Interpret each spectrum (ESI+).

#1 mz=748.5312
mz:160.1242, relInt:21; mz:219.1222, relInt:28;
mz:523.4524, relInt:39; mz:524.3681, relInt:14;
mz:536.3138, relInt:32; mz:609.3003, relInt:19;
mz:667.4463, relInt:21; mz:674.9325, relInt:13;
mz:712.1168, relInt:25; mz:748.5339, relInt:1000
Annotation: Ion formula probably C41H75NNaO9+. Another ion of the same compound would help confirm this. Retention 985 s.

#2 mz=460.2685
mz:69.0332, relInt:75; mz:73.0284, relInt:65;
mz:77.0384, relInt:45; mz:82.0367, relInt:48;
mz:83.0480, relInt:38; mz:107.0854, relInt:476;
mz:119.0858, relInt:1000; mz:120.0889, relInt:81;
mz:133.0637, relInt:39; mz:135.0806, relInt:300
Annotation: The ion is C26H38NO6+. A better scan would help confirm this. Retention 984 s.
Peaks: 135.0806 = C9H11O+; 119.0858 = C9H11+; 107.0854 = C8H11+; 77.0384 = C6H5+; 73.0284 = C3H5O2+; 69.0332 = C4H5O+

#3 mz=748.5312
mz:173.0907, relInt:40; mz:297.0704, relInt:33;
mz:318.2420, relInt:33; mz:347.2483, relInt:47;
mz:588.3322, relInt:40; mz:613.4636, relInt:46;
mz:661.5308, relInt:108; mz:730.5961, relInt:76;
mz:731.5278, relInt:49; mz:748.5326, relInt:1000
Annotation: Ion formula probably C41H75NNaO9+. Another ion of the same compound would help confirm this. Retention 987 s.

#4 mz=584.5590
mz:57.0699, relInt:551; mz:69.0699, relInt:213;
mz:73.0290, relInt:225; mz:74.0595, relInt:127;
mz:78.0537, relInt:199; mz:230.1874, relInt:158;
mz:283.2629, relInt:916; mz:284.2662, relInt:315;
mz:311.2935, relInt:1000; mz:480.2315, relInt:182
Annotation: Ion C36H74NO4+, likely [M+NH4]+ of C36H70O4; structure open. Retention 984 s.

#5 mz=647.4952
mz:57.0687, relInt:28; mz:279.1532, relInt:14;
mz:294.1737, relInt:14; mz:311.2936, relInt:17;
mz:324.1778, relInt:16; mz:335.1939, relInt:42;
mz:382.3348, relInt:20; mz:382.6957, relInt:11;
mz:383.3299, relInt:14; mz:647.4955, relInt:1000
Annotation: Ion formula probably C36H68N2NaO6+. A better scan would help confirm this. Retention 995 s.

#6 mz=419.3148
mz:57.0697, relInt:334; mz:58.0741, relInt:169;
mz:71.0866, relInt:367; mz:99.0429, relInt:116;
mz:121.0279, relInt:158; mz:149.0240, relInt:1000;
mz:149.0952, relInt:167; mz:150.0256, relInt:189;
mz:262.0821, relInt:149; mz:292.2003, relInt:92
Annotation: Tentatively Diisononyl phthalate, CC(C)CCCCCCOC(=O)c1ccccc1C(=O)OCCCCCCC(C)C or a related isomer (C26H42O4, [M+H]+). Likely class: Benzene and substituted derivatives. A better scan would help confirm this. Retention 989 s.
Candidates for C26H42O4 [M+H]+, with the chance of each: 34% Diisononyl phthalate, CC(C)CCCCCCOC(=O)c1ccccc1C(=O)OCCCCCCC(C)C; 8% Bis(3,5,5-trimethylhexyl) phthalate, CC(CCOC(=O)c1ccccc1C(=O)OCCC(C)CC(C)(C)C)CC(C)(C)C; 6% CC(C)CCCCCCCOC(=O)c1ccccc1C(=O)OCCCCCC(C)C; 3% Dinonyl phthalate, CCCCCCCCCOC(=O)c1ccccc1C(=O)OCCCCCCCCC; 3% bis(2,6-dimethylheptyl) benzene-1,2-dicarboxylate, CC(C)CCCC(C)COC(=O)c1ccccc1C(=O)OCC(C)CCCC(C)C; 46% not listed
Peaks: 149.0240 = C8H5O3+; 121.0279 = C7H5O2+; 57.0697 = C4H9+

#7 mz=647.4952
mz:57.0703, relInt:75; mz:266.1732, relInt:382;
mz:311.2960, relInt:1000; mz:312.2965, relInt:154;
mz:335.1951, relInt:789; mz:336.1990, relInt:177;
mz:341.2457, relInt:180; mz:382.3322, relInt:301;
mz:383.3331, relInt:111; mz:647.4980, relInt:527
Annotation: Ion C36H68N2NaO6+, likely [M+Na]+ of C36H68N2O6; structure open. Retention 994 s.
Peaks: 647.4980 = C36H68N2NaO6+ precursor; 382.3322 = C23H44NO3+; 341.2457 = C21H34NaO2+; 335.1951 = C16H28N2NaO4+; 311.2960 = C20H39O2+; 266.1732 = C13H25NNaO3+; 57.0703 = C4H9+

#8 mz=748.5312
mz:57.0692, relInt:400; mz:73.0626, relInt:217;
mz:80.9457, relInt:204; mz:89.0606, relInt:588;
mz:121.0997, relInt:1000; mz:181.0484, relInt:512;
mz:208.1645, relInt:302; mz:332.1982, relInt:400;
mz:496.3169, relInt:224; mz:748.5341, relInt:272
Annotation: Tentatively the lipid HexCer 35:3;O3 (C41H75NO9, [M+Na]+). Another ion of the same compound would help confirm this. Retention 987 s.
Peaks: 748.5341 = C41H75NNaO9+ precursor; 57.0692 = C4H9+

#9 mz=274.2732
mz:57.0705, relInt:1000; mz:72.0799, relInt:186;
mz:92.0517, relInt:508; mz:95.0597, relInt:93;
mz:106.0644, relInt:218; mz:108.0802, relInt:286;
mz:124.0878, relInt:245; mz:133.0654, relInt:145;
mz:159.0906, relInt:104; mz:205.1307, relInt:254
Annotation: The ion is C16H36NO2+. Retention 986 s.

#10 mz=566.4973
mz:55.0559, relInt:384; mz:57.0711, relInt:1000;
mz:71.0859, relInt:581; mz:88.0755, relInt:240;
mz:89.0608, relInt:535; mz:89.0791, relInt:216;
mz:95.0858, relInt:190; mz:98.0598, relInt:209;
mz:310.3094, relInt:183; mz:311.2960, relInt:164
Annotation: Ion formula probably C31H68NO7+. A better scan would help confirm this. Retention 991 s.

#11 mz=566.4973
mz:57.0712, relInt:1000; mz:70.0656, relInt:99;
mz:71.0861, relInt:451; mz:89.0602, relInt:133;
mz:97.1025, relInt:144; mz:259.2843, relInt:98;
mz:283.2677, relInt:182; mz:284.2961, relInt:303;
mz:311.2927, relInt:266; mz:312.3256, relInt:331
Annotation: Ion formula probably C31H68NO7+. Retention 991 s.

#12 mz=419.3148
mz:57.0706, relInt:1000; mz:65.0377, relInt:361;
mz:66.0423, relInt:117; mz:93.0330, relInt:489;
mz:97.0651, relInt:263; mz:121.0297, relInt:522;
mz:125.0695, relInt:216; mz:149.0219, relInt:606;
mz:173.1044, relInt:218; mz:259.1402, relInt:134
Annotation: Ion C26H43O4+, likely [M+H]+ of C26H42O4; structure open. A better scan would help confirm this. Retention 987 s.
Candidates for C26H42O4 [M+H]+, with the chance of each: 21% Diisononyl phthalate, CC(C)CCCCCCOC(=O)c1ccccc1C(=O)OCCCCCCC(C)C; 5% Octyl decyl phthalate, CCCCCCCCCCOC(=O)c1ccccc1C(=O)OCCCCCCCC; 4% Dinonyl phthalate, CCCCCCCCCOC(=O)c1ccccc1C(=O)OCCCCCCCCC; 70% not listed
Peaks: 97.0651 = C6H9O+; 93.0330 = C6H5O+; 65.0377 = C5H5+; 57.0706 = C4H9+

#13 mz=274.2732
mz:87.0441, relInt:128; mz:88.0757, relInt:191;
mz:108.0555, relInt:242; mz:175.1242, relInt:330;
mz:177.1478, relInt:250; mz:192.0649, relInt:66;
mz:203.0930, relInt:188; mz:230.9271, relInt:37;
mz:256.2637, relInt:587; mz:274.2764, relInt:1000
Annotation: Losses from the precursor: H2O to 256.2637. Low-mass fragments fit 88.0757 C4H10NO+. Retention 989 s.

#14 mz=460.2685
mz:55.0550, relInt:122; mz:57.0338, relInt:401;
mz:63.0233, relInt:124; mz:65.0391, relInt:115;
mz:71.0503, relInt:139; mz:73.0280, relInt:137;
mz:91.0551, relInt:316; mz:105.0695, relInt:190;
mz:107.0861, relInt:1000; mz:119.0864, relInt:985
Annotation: Ion formula probably C26H38NO6+. A better scan would help confirm this. Retention 992 s.
Peaks: 119.0864 = C9H11+; 107.0861 = C8H11+; 105.0695 = C8H9+; 91.0551 = C7H7+; 73.0280 = C3H5O2+; 65.0391 = C5H5+; 63.0233 = C5H3+; 57.0338 = C3H5O+; 55.0550 = C4H7+

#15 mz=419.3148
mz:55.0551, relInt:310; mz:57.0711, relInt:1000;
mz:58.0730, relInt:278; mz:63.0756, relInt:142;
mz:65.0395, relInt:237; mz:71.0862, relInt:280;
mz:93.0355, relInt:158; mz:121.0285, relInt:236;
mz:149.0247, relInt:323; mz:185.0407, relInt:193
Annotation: The ion is C26H43O4+. Retention 994 s.

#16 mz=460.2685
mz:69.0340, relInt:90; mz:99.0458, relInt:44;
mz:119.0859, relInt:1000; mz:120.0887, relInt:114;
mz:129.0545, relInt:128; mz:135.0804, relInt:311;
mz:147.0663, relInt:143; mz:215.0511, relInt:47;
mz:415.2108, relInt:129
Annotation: The ion is C26H38NO6+. A better scan would help confirm this. Retention 984 s.
Peaks: 415.2108 = C24H31O6+ (C2H7N lost); 147.0663 = C6H11O4+; 135.0804 = C9H11O+; 129.0545 = C6H9O3+; 119.0859 = C9H11+; 69.0340 = C4H5O+

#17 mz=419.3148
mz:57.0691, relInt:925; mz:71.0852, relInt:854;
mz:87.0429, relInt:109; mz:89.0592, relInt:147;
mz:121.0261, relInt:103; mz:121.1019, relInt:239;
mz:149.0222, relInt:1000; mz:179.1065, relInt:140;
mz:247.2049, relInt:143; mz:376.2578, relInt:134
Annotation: The ion is C26H43O4+. A better scan would help confirm this. Retention 987 s.
Peaks: 179.1065 = C11H15O2+; 121.1019 = C9H13+; 71.0852 = C5H11+; 57.0691 = C4H9+

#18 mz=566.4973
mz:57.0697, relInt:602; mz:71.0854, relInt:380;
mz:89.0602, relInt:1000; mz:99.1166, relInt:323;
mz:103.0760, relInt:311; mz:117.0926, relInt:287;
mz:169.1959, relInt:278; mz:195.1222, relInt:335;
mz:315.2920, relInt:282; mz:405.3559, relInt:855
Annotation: Ion C31H68NO7+, likely [M+NH4]+ of C31H64O7; structure open. Retention 991 s.
Candidates for C31H64O7 [M+NH4]+, with the chance of each: 19% CCCCCCCCCCCCCOCCOCCOCCOCCOCCOCCOCCCCCC; 5% CCCCCCCCCCCCCCCOCCOCCOCCOCCOCCOCCOCCCC; 5% CCCCCCCCCCCCCCCOCC(C)OCC(C)OCC(C)OCC(C)OCCOCCO; 5% CCCCCCCCCCCCOCCOCCOCCOCCOCCOCCOCCCCCCC; 66% not listed
Peaks: 195.1222 = C8H19O5+; 169.1959 = C12H25+; 103.0760 = C5H11O2+; 99.1166 = C7H15+; 71.0854 = C5H11+; 57.0697 = C4H9+

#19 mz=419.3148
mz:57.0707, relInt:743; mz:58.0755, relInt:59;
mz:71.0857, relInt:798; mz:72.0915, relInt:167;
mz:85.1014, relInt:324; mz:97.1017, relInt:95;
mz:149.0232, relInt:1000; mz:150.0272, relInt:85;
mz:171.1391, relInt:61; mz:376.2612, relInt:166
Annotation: Low-mass fragments fit 97.1017 C7H13+, 85.1014 C6H13+, 71.0857 C5H11+. Retention 988 s.

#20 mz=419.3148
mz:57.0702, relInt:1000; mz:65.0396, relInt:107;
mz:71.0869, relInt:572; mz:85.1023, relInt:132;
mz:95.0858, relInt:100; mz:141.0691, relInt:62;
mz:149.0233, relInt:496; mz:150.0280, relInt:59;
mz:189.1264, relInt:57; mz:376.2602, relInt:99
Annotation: Ion C26H43O4+, likely [M+H]+ of C26H42O4; structure open. Likely class: Benzene and substituted derivatives. A better scan would help confirm this. Retention 994 s.
Candidates for C26H42O4 [M+H]+, with the chance of each: 5% Diisononyl phthalate, CC(C)CCCCCCOC(=O)c1ccccc1C(=O)OCCCCCCC(C)C; 4% Octyl decyl phthalate, CCCCCCCCCCOC(=O)c1ccccc1C(=O)OCCCCCCCC; 3% bis(2,3-dimethylheptan-2-yl) benzene-1,2-dicarboxylate, CCCCC(C)C(C)(C)OC(=O)c1ccccc1C(=O)OC(C)(C)C(C)CCCC; 3% Dinonyl phthalate, CCCCCCCCCOC(=O)c1ccccc1C(=O)OCCCCCCCCC; 85% not listed
Peaks: 149.0233 = C8H5O3+; 141.0691 = C11H9+; 95.0858 = C7H11+; 65.0396 = C5H5+; 57.0702 = C4H9+

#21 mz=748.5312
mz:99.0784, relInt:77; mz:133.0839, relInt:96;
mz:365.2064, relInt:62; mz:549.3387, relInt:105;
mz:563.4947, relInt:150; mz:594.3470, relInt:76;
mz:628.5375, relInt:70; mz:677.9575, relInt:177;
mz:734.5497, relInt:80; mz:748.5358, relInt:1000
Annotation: Ion formula probably C41H75NNaO9+. Another ion of the same compound would help confirm this. Retention 987 s.

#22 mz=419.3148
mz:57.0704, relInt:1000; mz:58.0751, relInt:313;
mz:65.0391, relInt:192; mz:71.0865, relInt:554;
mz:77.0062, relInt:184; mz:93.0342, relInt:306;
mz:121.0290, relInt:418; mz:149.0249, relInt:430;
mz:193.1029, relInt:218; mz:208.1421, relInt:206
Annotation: Tentatively Diisononyl phthalate, CC(C)CCCCCCOC(=O)c1ccccc1C(=O)OCCCCCCC(C)C or a related isomer (C26H42O4, [M+H]+). Likely class: Benzene and substituted derivatives. A better scan would help confirm this. Retention 993 s.
Candidates for C26H42O4 [M+H]+, with the chance of each: 10% Diisononyl phthalate, CC(C)CCCCCCOC(=O)c1ccccc1C(=O)OCCCCCCC(C)C; 5% Bis(3,5,5-trimethylhexyl) phthalate, CC(CCOC(=O)c1ccccc1C(=O)OCCC(C)CC(C)(C)C)CC(C)(C)C; 4% CC(C)CCCCCCCOC(=O)c1ccccc1C(=O)OCCCCCC(C)C; 4% bis(2,6-dimethylheptyl) benzene-1,2-dicarboxylate, CC(C)CCCC(C)COC(=O)c1ccccc1C(=O)OCC(C)CCCC(C)C; 3% bis(4,5-dimethylheptyl) benzene-1,2-dicarboxylate, CCC(C)C(C)CCCOC(=O)c1ccccc1C(=O)OCCCC(C)C(C)CC; 74% not listed
Peaks: 121.0290 = C7H5O2+; 93.0342 = C6H5O+; 71.0865 = C5H11+; 65.0391 = C5H5+; 57.0704 = C4H9+

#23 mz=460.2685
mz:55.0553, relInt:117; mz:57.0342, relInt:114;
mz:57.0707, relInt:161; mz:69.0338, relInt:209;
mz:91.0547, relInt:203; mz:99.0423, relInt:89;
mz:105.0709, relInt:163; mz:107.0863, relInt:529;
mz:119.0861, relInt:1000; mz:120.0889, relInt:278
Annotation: Ion formula probably C26H38NO6+. A better scan would help confirm this. Retention 990 s.
Peaks: 119.0861 = C9H11+; 107.0863 = C8H11+; 105.0709 = C8H9+; 91.0547 = C7H7+; 69.0338 = C4H5O+; 57.0707 = C4H9+; 57.0342 = C3H5O+; 55.0553 = C4H7+

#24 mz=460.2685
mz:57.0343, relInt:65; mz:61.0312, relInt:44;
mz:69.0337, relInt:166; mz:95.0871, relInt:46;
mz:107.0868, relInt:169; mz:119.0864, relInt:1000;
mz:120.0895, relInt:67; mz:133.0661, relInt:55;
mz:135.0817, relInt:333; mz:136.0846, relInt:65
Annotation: Ion formula probably C26H38NO6+. A better scan would help confirm this. Retention 992 s.
Peaks: 119.0864 = C9H11+; 69.0337 = C4H5O+; 57.0343 = C3H5O+

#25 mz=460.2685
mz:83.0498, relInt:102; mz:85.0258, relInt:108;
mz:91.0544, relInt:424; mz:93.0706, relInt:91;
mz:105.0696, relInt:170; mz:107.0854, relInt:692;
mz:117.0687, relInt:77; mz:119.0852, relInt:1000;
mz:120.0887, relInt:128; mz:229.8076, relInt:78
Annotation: Ion formula probably C26H38NO6+. A better scan would help confirm this. Retention 986 s.
Peaks: 119.0852 = C9H11+; 107.0854 = C8H11+; 105.0696 = C8H9+; 93.0706 = C7H9+; 91.0544 = C7H7+; 83.0498 = C5H7O+

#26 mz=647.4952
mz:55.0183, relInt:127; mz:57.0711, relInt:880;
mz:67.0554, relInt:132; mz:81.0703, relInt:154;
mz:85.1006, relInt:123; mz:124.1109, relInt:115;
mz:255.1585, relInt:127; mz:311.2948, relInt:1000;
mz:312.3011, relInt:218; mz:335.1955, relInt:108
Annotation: Ion C36H68N2NaO6+, likely [M+Na]+ of C36H68N2O6; structure open. A better scan would help confirm this. Retention 994 s.
Peaks: 335.1955 = C16H28N2NaO4+; 311.2948 = C20H39O2+; 255.1585 = C14H23O4+; 85.1006 = C6H13+; 81.0703 = C6H9+; 55.0183 = C3H3O+

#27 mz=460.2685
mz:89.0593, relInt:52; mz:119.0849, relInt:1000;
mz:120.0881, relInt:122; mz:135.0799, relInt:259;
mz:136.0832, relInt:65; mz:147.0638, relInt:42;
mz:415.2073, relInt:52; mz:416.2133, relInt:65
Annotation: Ion formula probably C26H38NO6+. A better scan would help confirm this. Retention 995 s.
Peaks: 135.0799 = C9H11O+; 119.0849 = C9H11+

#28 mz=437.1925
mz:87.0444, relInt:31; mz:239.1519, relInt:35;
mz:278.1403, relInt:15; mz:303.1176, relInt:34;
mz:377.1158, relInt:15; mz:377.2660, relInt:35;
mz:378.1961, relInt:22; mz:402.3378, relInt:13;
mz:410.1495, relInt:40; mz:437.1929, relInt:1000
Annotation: Ion formula probably C24H30NaO6+. A better scan would help confirm this. Retention 990 s.

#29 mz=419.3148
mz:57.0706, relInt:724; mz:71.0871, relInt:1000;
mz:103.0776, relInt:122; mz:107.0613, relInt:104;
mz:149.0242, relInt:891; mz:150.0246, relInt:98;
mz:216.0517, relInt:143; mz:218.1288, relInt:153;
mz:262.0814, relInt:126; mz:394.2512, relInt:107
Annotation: The ion is C26H43O4+. A better scan would help confirm this. Retention 991 s.

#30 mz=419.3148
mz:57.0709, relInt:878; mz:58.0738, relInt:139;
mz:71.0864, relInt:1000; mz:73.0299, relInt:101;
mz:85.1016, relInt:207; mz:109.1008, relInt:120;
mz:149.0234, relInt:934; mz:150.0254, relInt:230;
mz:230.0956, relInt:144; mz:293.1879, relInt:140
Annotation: Ion C26H43O4+, likely [M+H]+ of C26H42O4; structure open. A better scan would help confirm this. Retention 993 s.
Candidates for C26H42O4 [M+H]+, with the chance of each: 5% Diisononyl phthalate, CC(C)CCCCCCOC(=O)c1ccccc1C(=O)OCCCCCCC(C)C; 4% Octyl decyl phthalate, CCCCCCCCCCOC(=O)c1ccccc1C(=O)OCCCCCCCC; 3% bis(2,3-dimethylheptan-2-yl) benzene-1,2-dicarboxylate, CCCCC(C)C(C)(C)OC(=O)c1ccccc1C(=O)OC(C)(C)C(C)CCCC; 3% Dinonyl phthalate, CCCCCCCCCOC(=O)c1ccccc1C(=O)OCCCCCCCCC; 85% not listed
Peaks: 149.0234 = C8H5O3+; 109.1008 = C8H13+; 85.1016 = C6H13+; 71.0864 = C5H11+; 57.0709 = C4H9+

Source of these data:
Organism: Tolypocladium inflatum
MS platform: 6545 Q-TOF LC/MS
Preparation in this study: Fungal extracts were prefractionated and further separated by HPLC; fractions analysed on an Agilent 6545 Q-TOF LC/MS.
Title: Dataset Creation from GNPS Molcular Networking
